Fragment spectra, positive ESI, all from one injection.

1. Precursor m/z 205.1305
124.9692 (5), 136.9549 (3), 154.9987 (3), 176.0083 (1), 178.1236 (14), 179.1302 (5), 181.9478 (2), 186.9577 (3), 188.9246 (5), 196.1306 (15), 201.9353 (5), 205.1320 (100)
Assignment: Ion formula probably C10H18N2NaO+. A better scan would help confirm this. tR 2.2 min.

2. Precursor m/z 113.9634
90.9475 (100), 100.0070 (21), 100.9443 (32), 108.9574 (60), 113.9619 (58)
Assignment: Probably not a sample metabolite as such: iron adduct ion, FeC2H4NO+. A better scan would help confirm this. tR 2.2 min.

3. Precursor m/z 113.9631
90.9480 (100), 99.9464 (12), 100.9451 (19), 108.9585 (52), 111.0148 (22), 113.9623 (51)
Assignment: Probably not a sample metabolite as such: iron adduct ion, FeC2H4NO+. A better scan would help confirm this. tR 2.2 min.

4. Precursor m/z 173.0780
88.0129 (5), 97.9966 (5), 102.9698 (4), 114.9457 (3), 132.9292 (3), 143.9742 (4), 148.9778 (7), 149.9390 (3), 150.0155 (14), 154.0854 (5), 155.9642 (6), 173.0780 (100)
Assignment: Ion formula probably C6H14NaO4+. Another ion of the same compound would help confirm this. tR 2.3 min.

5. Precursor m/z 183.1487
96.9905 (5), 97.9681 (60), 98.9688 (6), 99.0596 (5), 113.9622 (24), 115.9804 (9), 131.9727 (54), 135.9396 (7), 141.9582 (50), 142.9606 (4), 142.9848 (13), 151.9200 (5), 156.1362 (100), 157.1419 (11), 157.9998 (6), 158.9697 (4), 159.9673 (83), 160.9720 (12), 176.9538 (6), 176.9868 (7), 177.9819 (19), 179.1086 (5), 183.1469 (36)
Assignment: Ion formula probably C10H19N2O+. A better scan would help confirm this. Much of the strong signal is not assigned to this ion. tR 2.3 min.

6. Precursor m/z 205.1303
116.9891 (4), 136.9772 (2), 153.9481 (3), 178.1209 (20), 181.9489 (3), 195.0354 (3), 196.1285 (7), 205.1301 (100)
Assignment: Ion formula probably C10H18N2NaO+. tR 2.3 min.

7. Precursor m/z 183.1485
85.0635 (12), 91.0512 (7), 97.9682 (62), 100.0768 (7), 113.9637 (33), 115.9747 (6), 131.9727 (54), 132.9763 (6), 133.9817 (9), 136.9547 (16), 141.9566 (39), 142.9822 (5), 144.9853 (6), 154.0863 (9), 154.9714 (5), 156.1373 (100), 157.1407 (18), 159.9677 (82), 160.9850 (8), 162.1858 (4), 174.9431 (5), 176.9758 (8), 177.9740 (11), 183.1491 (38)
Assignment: Ion C10H19N2O+, likely [M+H]+ of C10H18N2O; structure open. Much of the strong signal is not assigned to this ion. tR 2.3 min.

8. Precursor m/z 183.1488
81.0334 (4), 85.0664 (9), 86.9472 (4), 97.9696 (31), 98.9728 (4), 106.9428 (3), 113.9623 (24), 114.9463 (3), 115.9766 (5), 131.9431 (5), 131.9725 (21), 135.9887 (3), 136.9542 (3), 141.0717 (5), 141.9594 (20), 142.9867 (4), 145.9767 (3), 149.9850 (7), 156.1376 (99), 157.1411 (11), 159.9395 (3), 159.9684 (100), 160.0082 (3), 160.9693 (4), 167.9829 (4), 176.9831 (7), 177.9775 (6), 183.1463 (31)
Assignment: Ion C10H19N2O+, likely [M+H]+ of C10H18N2O; structure open. Much of the strong signal is not assigned to this ion. tR 2.3 min.

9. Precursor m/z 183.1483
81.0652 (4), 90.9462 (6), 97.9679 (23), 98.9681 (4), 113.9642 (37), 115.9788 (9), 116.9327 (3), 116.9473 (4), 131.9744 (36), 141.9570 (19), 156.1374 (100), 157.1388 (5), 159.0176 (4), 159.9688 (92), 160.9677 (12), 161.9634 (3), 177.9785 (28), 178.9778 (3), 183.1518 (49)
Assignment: Ion C10H19N2O+, likely [M+H]+ of C10H18N2O; structure open. Much of the strong signal is not assigned to this ion. tR 2.3 min.

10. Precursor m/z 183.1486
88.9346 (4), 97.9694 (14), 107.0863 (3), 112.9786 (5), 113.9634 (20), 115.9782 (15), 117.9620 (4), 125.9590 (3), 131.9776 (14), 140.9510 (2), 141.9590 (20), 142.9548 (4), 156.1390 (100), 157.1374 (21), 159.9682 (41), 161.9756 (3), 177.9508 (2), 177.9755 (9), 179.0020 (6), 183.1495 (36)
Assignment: Composition C10H19N2O+; not identified further. A better scan would help confirm this. Much of the strong signal is not assigned to this ion. tR 2.4 min.

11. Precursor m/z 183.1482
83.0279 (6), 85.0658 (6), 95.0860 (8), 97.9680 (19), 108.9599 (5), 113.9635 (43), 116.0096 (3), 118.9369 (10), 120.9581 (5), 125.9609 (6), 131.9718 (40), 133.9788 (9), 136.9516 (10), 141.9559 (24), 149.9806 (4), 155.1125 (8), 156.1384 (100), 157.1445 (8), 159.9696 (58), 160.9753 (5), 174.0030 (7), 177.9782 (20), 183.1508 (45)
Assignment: Ion C10H19N2O+, likely [M+H]+ of C10H18N2O; structure open. Much of the strong signal is not assigned to this ion. tR 2.4 min.

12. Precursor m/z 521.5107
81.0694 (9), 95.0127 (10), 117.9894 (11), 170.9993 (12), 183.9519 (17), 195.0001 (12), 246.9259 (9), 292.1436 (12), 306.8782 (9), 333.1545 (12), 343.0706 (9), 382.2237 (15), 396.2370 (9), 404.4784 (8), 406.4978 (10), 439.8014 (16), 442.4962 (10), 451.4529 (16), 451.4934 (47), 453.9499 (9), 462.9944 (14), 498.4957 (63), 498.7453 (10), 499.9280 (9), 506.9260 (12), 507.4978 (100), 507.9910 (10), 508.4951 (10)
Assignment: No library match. No formula scored well. tR 2.4 min.

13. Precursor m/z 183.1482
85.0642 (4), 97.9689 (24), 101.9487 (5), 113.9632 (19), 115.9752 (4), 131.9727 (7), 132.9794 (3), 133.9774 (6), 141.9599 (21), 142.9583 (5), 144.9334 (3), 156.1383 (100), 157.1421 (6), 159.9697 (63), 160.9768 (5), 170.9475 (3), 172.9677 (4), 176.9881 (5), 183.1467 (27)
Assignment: Ion C10H19N2O+, likely [M+H]+ of C10H18N2O; structure open. tR 2.4 min.

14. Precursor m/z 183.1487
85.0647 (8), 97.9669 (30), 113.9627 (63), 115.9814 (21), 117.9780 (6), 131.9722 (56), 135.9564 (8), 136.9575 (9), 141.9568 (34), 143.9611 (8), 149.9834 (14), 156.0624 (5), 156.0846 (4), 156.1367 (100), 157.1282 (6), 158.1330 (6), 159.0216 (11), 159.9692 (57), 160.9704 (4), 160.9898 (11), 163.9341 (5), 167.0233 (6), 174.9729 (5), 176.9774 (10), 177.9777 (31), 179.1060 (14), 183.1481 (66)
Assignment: Composition C10H19N2O+; not identified further. A better scan would help confirm this. Much of the strong signal is not assigned to this ion. tR 2.5 min.

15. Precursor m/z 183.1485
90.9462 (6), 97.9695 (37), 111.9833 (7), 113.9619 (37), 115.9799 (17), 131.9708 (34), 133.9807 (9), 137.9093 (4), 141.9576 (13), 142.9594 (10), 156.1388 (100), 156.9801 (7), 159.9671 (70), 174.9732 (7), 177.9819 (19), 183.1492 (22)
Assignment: Ion C10H19N2O+, likely [M+H]+ of C10H18N2O; structure open. Much of the strong signal is not assigned to this ion. tR 2.5 min.

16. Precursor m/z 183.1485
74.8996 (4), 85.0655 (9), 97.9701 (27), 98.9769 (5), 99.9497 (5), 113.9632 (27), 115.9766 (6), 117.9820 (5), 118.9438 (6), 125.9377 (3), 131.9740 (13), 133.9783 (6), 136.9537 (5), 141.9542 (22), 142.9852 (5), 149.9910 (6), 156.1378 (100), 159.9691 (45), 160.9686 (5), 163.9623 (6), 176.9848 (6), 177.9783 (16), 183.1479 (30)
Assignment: Ion C10H19N2O+, likely [M+H]+ of C10H18N2O; structure open. Much of the strong signal is not assigned to this ion. tR 2.5 min.

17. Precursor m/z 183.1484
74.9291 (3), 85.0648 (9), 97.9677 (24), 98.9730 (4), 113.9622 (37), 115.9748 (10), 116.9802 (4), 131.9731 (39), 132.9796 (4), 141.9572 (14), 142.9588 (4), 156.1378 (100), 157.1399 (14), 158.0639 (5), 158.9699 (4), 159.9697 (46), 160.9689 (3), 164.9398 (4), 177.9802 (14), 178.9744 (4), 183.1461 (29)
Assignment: Ion C10H19N2O+, likely [M+H]+ of C10H18N2O; structure open. Much of the strong signal is not assigned to this ion. tR 2.5 min.

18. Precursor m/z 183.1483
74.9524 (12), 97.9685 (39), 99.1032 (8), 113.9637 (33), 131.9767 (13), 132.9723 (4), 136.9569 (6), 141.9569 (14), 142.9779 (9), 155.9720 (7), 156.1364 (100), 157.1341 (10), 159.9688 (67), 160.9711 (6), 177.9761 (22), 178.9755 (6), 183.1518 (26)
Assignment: Composition C10H19N2O+; not identified further. A better scan would help confirm this. Much of the strong signal is not assigned to this ion. tR 2.6 min.

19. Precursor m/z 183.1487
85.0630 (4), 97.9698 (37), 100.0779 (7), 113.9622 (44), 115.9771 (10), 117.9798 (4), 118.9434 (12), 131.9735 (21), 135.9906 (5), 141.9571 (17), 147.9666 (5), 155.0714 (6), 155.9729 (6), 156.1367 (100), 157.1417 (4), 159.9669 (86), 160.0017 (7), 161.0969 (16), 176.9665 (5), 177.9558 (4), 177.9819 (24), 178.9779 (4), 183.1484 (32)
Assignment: Composition C10H19N2O+; not identified further. A better scan would help confirm this. Much of the strong signal is not assigned to this ion. tR 2.6 min.

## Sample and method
Mass spectrometer: maXis
Run type: blank
Method: RP C18 LC-MS/MS positive, maXis qTOF
Study: AMG 500 antibiotics 09222016
Keywords: Fecal, American Gut, antibiotic
